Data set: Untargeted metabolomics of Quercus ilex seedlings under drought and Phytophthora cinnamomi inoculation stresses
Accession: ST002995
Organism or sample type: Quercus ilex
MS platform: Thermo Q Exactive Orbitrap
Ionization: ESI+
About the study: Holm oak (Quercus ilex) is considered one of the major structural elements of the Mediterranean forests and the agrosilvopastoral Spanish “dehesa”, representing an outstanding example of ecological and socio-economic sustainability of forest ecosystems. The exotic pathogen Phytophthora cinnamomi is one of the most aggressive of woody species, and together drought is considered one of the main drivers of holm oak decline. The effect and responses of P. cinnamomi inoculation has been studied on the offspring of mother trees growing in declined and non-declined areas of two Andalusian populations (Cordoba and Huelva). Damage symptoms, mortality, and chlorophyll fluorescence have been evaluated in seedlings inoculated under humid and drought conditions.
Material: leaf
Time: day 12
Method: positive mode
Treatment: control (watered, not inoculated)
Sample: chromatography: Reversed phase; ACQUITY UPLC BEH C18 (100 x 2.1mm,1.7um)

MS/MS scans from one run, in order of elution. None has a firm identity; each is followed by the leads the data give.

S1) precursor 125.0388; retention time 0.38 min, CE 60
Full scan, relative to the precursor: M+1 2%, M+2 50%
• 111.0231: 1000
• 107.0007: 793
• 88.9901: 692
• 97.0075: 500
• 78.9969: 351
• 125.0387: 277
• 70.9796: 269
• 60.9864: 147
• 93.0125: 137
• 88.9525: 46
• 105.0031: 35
Likely aluminium adduct ion: AlC2H10O4+. A better scan would help confirm this. Confidence 0.84.

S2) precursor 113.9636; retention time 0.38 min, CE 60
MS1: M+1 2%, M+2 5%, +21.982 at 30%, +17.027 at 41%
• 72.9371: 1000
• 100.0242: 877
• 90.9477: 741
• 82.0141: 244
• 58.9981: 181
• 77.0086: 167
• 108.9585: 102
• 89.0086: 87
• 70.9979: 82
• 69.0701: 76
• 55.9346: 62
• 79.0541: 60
Likely iron adduct ion: FeC2H4NO+. A better scan would help confirm this. Confidence 0.95.

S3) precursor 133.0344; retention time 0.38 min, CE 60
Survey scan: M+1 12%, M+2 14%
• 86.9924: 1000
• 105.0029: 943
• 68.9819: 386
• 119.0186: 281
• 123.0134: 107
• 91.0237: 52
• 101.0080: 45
Likely magnesium adduct ion: MgC3H9O4+. Confidence 0.97.

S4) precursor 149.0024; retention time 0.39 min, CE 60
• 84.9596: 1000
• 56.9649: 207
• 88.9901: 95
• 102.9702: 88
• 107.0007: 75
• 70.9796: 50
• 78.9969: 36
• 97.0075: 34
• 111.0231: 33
Reads as inorganic or metal-containing ion. Confidence 0.80. The spectrum may be mixed.

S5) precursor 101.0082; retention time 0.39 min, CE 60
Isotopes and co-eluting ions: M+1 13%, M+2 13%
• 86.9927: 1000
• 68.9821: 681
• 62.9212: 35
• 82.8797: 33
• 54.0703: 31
Likely magnesium adduct ion: MgC2H5O3+. A better scan would help confirm this. Confidence 0.75.

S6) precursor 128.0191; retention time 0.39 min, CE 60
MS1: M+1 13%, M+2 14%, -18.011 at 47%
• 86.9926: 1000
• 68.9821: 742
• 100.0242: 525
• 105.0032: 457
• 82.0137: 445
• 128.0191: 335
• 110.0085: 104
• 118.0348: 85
Likely magnesium adduct ion: MgC3H6NO3+. Confidence 0.82.

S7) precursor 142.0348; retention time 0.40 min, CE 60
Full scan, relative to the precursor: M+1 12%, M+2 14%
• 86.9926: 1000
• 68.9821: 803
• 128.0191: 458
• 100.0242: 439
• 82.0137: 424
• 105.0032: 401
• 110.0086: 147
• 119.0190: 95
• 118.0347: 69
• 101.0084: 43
Neutral losses: CH4O to 110.0086, C2H2O to 100.0242, C2H4O2 to 82.0137.

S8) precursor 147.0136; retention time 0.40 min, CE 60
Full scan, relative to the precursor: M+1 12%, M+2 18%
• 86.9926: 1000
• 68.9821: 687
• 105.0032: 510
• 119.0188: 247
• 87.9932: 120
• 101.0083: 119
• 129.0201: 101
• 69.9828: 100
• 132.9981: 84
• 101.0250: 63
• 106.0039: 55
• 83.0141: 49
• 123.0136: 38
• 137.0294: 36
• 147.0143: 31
Neutral losses: CO to 119.0188, C2H2O to 105.0032, CH2O2 to 101.0083, C2H4O2 to 86.9926.

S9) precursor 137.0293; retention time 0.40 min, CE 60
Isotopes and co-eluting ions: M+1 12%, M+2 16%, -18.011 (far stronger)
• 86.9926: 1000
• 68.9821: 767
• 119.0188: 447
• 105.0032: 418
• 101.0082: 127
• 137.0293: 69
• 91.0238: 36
Likely magnesium adduct ion: MgC2H9O5+. Confidence 0.80.

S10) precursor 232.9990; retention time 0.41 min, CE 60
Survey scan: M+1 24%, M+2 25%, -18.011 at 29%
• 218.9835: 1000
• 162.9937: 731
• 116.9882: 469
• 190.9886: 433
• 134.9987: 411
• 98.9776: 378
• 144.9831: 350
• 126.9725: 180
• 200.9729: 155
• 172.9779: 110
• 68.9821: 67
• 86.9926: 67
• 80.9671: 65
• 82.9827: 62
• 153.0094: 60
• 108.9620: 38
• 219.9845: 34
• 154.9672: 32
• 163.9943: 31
Neutral losses: CH4O to 200.9729, C2H2O to 190.9886, C2H4O2 to 172.9779.

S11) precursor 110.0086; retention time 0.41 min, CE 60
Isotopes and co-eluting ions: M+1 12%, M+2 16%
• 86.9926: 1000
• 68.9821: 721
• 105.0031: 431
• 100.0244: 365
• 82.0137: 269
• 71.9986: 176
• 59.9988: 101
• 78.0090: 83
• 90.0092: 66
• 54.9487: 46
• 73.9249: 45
Likely magnesium adduct ion: MgC3H4NO2+. Confidence 0.97.

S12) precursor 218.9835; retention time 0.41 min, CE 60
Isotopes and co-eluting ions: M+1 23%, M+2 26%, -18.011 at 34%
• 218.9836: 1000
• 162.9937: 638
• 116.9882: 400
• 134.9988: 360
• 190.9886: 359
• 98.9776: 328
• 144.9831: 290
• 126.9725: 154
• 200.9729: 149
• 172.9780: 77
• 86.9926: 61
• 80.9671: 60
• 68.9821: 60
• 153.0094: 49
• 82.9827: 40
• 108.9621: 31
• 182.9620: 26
Neutral losses: H2O to 200.9729, CO to 190.9886, CH2O2 to 172.9780, C2H2O3 to 144.9831.

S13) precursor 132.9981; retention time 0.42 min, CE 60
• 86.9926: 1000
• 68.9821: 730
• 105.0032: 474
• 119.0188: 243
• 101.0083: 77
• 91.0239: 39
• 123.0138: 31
Likely magnesium adduct ion: MgC2H5O5+. Confidence 0.97. The spectrum may be mixed.

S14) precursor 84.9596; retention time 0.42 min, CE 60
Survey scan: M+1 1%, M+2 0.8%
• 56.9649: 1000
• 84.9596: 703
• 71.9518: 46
Reads as inorganic or metal-containing ion. A better scan would help confirm this. Confidence 0.78.

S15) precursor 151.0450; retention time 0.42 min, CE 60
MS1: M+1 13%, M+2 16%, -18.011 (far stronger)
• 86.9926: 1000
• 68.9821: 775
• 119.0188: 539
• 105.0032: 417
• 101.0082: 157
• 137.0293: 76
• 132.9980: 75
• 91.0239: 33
Neutral losses: CH4O to 119.0188, C2H6O to 105.0032.
